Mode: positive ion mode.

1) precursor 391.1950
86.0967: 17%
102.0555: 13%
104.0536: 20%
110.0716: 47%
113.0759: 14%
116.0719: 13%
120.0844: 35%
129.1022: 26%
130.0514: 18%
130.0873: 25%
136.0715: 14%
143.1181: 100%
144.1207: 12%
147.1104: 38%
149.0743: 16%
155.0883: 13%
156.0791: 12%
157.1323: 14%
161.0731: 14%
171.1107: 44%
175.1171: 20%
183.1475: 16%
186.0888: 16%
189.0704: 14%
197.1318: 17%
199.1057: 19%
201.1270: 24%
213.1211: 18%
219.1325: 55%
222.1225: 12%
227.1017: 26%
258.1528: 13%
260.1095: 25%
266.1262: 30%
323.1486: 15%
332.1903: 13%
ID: Small ions: 102.0555 C4H8NO2+, 86.0967 C5H12N+. RT = 3.2 min

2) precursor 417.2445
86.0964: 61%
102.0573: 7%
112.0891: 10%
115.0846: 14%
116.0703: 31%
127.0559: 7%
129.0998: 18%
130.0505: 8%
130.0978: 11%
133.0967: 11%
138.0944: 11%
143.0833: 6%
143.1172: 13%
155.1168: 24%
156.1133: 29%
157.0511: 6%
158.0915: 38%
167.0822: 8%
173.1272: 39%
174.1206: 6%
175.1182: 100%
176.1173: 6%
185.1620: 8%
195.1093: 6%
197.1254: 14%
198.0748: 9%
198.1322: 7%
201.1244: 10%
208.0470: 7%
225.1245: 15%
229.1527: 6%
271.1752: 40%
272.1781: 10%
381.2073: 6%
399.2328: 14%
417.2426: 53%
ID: Ion C17H33N6O6+, likely [M+H]+ of C17H32N6O6; structure open. Class: Polypeptides. Estimated probability 0.89. RT = 2.4 min.
Annotated peaks: 417.2426 C17H33N6O6+ precursor; 399.2328 C17H31N6O5+ loss of H2O; 271.1752 C12H23N4O3+; 225.1245 C11H17N2O3+; 208.0470 C7H6N5O3+; 201.1244 C9H17N2O3+; 198.0748 C9H12NO4+; 197.1254 C5H17N4O4+; 195.1093 C5H15N4O4+; 176.1173 C10H14N3+; 175.1182 C6H15N4O2+; 173.1272 C8H17N2O2+; 167.0822 C8H11N2O2+; 158.0915 C6H12N3O2+; 157.0511 C8H5N4+; 156.1133 C7H14N3O+; 155.1168 C8H15N2O+; 143.1172 C7H15N2O+; 133.0967 C5H13N2O2+; 130.0978 C5H12N3O+; 130.0505 C5H8NO3+; 116.0703 C5H10NO2+; 86.0964 C5H12N+

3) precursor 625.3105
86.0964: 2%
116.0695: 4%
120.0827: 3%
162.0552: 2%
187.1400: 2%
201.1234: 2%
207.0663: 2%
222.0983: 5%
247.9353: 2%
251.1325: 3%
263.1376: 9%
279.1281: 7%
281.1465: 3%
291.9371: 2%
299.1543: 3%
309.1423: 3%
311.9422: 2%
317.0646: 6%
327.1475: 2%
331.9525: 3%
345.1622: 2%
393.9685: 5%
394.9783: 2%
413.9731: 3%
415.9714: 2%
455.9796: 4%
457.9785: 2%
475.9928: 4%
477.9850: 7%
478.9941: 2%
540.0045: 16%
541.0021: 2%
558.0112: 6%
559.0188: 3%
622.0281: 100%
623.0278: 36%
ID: Ion C29H45N4O11+, likely [M+H]+ of C29H44N4O11; structure open. Some main peaks are unassigned, so the spectrum may be mixed. RT = 3.8 min

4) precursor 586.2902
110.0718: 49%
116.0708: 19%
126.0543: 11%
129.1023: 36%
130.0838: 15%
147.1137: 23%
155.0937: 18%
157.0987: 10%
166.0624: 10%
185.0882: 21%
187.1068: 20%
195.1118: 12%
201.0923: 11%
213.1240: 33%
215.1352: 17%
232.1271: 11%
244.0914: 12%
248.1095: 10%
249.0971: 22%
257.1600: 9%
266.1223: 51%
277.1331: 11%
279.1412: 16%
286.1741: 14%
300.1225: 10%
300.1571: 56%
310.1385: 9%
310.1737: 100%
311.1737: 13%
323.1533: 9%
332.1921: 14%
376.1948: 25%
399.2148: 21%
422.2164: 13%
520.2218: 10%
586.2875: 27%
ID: Best ion formula, uncertain: C26H41N7NaO7+. This ion alone may not settle the call. Estimated probability 0.51. RT = 3.2 min.
Annotated peaks: 277.1331 C18H17N2O+; 215.1352 C8H20N2NaO3+; 195.1118 C10H15N2O2+; 187.1068 C8H15N2O3+; 166.0624 C10H9NNa+; 129.1023 C6H13N2O+; 126.0543 C6H8NO2+; 116.0708 C5H10NO2+; 110.0718 C5H8N3+

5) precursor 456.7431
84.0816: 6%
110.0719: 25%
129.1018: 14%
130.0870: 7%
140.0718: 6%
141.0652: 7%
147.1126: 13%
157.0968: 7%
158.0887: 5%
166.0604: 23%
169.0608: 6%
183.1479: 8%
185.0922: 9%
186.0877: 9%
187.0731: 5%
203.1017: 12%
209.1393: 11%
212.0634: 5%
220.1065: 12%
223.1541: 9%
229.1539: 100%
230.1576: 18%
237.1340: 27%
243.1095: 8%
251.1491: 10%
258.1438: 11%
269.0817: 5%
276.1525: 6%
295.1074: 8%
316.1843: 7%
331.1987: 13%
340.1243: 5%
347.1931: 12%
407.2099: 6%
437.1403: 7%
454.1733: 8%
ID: Small ions: 141.0652 C6H9N2O2+, 130.0870 C6H12NO2+, 84.0816 C5H10N+. RT = 2.8 min

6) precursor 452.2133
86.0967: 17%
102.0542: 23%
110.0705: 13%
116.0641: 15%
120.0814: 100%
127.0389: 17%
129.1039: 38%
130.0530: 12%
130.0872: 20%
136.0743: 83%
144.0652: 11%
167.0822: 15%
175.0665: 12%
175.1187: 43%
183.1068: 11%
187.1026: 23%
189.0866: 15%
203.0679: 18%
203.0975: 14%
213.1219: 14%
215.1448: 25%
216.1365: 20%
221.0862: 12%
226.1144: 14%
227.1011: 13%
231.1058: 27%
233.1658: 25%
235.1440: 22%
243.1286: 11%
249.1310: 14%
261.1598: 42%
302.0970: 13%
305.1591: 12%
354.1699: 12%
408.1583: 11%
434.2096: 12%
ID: Small ions: 144.0652 C6H10NO3+, 130.0872 C6H12NO2+, 120.0814 C8H10N+, 102.0542 C4H8NO2+, 86.0967 C5H12N+. RT = 2.8 min

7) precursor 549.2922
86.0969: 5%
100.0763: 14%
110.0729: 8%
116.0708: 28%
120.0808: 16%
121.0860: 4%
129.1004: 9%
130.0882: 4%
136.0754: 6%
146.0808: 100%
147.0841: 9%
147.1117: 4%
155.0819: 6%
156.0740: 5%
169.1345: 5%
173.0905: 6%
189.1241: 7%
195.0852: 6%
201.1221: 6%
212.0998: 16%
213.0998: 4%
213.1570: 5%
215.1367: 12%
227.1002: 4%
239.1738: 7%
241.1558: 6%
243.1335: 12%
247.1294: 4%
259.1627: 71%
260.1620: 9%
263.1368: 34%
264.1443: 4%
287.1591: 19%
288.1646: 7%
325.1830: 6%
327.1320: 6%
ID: Best ion formula, uncertain: C27H41N4O8+. Estimated probability 0.63. RT = 3.7 min.
Annotated peaks: 327.1320 C18H19N2O4+; 287.1591 C13H23N2O5+; 264.1443 C11H22NO6+; 263.1368 C14H19N2O3+; 259.1627 C12H23N2O4+; 243.1335 C11H19N2O4+; 241.1558 C12H21N2O3+; 239.1738 C13H23N2O2+; 201.1221 C9H17N2O3+; 195.0852 C7H15O6+; 189.1241 C8H17N2O3+; 173.0905 C7H13N2O3+; 155.0819 C7H11N2O2+; 147.1117 C6H15N2O2+; 146.0808 C6H12NO3+; 136.0754 C8H10NO+; 120.0808 C8H10N+; 116.0708 C5H10NO2+; 100.0763 C5H10NO+; 86.0969 C5H12N+

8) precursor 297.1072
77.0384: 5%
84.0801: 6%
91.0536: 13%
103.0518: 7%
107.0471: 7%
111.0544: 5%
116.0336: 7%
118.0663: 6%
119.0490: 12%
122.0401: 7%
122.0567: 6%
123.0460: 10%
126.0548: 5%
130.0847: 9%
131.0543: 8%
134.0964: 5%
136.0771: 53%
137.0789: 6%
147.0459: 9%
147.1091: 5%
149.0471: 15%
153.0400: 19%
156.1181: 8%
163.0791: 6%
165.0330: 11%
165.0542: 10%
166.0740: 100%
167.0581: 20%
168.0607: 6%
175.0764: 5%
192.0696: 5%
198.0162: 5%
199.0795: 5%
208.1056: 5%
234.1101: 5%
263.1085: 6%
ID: Best ion formula, uncertain: C13H17N2O6+. Estimated probability 0.52. RT = 1.1 min.
Structure candidates for C13H16N2O6 [M+H]+, most likely first: Aspartyltyrosine, NC(CC(=O)O)C(=O)NC(Cc1ccc(O)cc1)C(=O)O: 34%; Tyrosyl-Aspartate, NC(Cc1ccc(O)cc1)C(=O)NC(CC(=O)O)C(=O)O: 5%; not listed: 61%
Annotated peaks: 167.0581 C8H9NO3+•; 166.0740 C8H10N2O2+•; 165.0542 C9H9O3+; 153.0400 C4H9O6+; 149.0471 C8H7NO2+•; 134.0964 C9H12N+; 130.0847 C6H12NO2+; 126.0548 C6H8NO2+; 119.0490 C8H7O+; 116.0336 C4H6NO3+; 111.0544 C5H7N2O+; 91.0536 C7H7+; 84.0801 C5H10N+; 77.0384 C6H5+

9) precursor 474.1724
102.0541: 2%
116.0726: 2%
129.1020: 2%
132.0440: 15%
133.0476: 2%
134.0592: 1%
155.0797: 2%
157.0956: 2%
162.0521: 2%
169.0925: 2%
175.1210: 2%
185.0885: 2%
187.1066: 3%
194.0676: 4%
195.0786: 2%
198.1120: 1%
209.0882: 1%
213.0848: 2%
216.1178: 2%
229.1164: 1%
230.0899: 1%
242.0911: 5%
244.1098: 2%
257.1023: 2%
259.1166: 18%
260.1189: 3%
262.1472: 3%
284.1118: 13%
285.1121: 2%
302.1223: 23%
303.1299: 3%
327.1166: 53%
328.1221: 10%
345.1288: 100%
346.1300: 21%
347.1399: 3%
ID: [M+H]+ of C20H23N7O7, probably Folinic acid, Nc1nc(=O)c2c([nH]1)NCC(CNc1ccc(C(=O)NC(CCC(=O)O)C(=O)O)cc1)N2C=O. Estimated probability 0.74. RT = 2.6 min.
Structure candidates for C20H23N7O7 [M+H]+, most likely first: Folinic acid, Nc1nc(=O)c2c([nH]1)NCC(CNc1ccc(C(=O)NC(CCC(=O)O)C(=O)O)cc1)N2C=O: 74%; CN1C(=O)c2nc(N)nc(=O)n2CC1CNc1ccc(C(=O)NC(CCC(=O)O)C(=O)O)cc1: 5%; 10-Formyltetrahydrofolate, Nc1nc2c(c(=O)[nH]1)NC(CN(C=O)c1ccc(C(=O)NC(CCC(=O)O)C(=O)O)cc1)CN2: 3%; not listed: 18%
Annotated peaks: 345.1288 C15H17N6O4+; 327.1166 C14H19N2O7+; 242.0911 C13H12N3O2+; 132.0440 C8H6NO+

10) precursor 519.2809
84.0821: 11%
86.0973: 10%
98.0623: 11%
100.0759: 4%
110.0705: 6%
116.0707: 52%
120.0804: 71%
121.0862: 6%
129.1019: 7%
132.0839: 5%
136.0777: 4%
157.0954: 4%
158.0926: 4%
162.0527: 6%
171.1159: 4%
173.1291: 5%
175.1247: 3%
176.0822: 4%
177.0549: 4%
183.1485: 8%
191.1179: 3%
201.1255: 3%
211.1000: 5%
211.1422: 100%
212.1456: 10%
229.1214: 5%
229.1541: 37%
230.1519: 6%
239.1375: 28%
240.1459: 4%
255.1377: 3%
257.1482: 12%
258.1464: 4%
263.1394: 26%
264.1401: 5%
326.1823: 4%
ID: Ion C26H39N4O7+, likely [M+H]+ of C26H38N4O7; structure open. Class: Carboxylic acids and derivatives. Estimated probability 0.88. RT = 3.6 min.
Annotated peaks: 263.1394 C14H19N2O3+; 257.1482 C12H21N2O4+; 239.1375 C12H19N2O3+; 229.1541 C11H21N2O3+; 229.1214 C15H17O2+; 211.1422 C11H19N2O2+; 183.1485 C10H19N2O+; 176.0822 C9H10N3O+; 173.1291 C8H17N2O2+; 158.0926 C6H12N3O2+; 129.1019 C6H13N2O+; 120.0804 C8H10N+; 116.0707 C5H10NO2+; 110.0705 C5H8N3+; 86.0973 C5H12N+

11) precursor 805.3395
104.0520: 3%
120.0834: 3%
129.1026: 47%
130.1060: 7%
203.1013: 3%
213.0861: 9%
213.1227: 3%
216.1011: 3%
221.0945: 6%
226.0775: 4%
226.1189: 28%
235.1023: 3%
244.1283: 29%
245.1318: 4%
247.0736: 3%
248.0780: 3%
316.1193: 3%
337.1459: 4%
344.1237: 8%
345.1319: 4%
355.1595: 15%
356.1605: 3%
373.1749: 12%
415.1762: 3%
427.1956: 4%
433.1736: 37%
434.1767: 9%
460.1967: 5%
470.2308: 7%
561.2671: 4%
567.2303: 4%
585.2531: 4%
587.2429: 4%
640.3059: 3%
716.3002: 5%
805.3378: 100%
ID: Best ion formula, uncertain: C32H53N8O14S+. Estimated probability 0.58. RT = 2.8 min.
Annotated peaks: 805.3378 C32H53N8O14S+ precursor; 226.1189 C10H16N3O3+; 203.1013 C8H15N2O4+; 129.1026 C6H13N2O+; 120.0834 C5H14NS+; 104.0520 C4H10NS+

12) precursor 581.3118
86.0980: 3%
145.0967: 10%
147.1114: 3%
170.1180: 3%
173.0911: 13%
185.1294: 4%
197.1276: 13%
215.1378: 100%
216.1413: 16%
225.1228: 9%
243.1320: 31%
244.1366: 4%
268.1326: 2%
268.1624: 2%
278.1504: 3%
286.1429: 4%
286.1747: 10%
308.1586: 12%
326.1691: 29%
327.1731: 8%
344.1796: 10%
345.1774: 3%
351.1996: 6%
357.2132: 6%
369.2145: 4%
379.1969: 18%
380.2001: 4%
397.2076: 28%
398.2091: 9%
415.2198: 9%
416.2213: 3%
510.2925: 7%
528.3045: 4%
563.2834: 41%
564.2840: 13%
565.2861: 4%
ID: Ranked ion formulas (unconfirmed): C32H45N4O4S+ (score 0.10, explains 100%). RT = 3.5 min

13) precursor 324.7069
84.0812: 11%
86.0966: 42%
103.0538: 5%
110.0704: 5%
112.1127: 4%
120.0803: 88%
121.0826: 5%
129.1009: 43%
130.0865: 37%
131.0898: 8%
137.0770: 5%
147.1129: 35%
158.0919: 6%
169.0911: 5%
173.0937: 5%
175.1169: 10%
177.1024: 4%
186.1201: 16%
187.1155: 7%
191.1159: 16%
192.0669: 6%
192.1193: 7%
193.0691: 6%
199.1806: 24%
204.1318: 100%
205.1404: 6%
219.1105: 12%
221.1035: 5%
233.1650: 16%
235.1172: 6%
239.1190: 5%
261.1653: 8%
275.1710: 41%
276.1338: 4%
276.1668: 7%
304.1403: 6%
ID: Small ions: 120.0803 C8H10N+, 103.0538 C8H7+, 86.0966 C5H12N+, 84.0812 C5H10N+. RT = 3.4 min

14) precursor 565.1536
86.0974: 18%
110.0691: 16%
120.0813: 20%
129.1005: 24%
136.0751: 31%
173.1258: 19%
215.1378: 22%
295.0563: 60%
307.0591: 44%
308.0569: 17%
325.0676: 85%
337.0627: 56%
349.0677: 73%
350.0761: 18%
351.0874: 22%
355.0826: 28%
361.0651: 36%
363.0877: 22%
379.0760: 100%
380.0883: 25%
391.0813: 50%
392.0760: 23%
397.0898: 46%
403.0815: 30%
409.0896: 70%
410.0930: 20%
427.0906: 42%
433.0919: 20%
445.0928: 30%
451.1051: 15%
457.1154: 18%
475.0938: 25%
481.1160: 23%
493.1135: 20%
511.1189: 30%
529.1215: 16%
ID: Neutral losses: 3 H2O to 511.1189. Small ions: 120.0813 C8H10N+, 86.0974 C5H12N+. RT = 3.3 min

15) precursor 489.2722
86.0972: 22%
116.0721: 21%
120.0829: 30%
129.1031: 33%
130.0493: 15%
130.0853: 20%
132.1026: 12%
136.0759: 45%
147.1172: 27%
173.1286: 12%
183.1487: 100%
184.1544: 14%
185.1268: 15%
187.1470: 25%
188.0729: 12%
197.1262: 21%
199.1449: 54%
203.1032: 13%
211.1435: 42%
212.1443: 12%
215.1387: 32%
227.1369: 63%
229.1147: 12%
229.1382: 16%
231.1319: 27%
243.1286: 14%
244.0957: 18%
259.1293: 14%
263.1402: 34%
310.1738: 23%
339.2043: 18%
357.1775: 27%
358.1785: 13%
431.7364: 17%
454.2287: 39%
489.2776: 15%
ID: Best ion formula, uncertain: C25H37N4O6+. This scan alone may not settle the call. Estimated probability 0.74. RT = 3.6 min.
Annotated peaks: 310.1738 C15H24N3O4+; 263.1402 C14H19N2O3+; 259.1293 C11H19N2O5+; 244.0957 C14H14NO3+; 243.1286 C6H19N4O6+; 231.1319 C10H19N2O4+; 229.1147 C5H17N4O6+; 227.1369 C11H19N2O3+; 215.1387 C10H19N2O3+; 211.1435 C11H19N2O2+; 203.1032 C8H15N2O4+; 199.1449 C10H19N2O2+; 187.1470 C14H19+; 185.1268 C9H17N2O2+; 183.1487 C10H19N2O+; 173.1286 C8H17N2O2+; 147.1172 C11H15+; 136.0759 C8H10NO+; 132.1026 C6H14NO2+; 130.0853 C6H12NO2+; 130.0493 C5H8NO3+; 129.1031 C6H13N2O+; 86.0972 C5H12N+

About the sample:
Species: Mus musculus
Acquired on: maXis
Study design: Antibiotic-treated mice were gavaged with individual bile acids (glycocholic, taurocholic, tyrosocholic, or a phenylalanocholic/leucocholic/tyrosocholic mix) or vehicle. Tissues and blood from many body sites were profiled by LC-MS to map bile acid distribution.
Preparation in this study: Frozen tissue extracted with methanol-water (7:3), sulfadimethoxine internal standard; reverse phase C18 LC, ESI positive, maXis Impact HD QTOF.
Health: healthy
Method: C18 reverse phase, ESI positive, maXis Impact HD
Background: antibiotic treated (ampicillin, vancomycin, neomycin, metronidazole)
Treatment: gavage of Tyrosocholic acid
Material: caecum
Extract: methanol-water (7:3)
Project: Antibiotic Mice All Tissue
Accession: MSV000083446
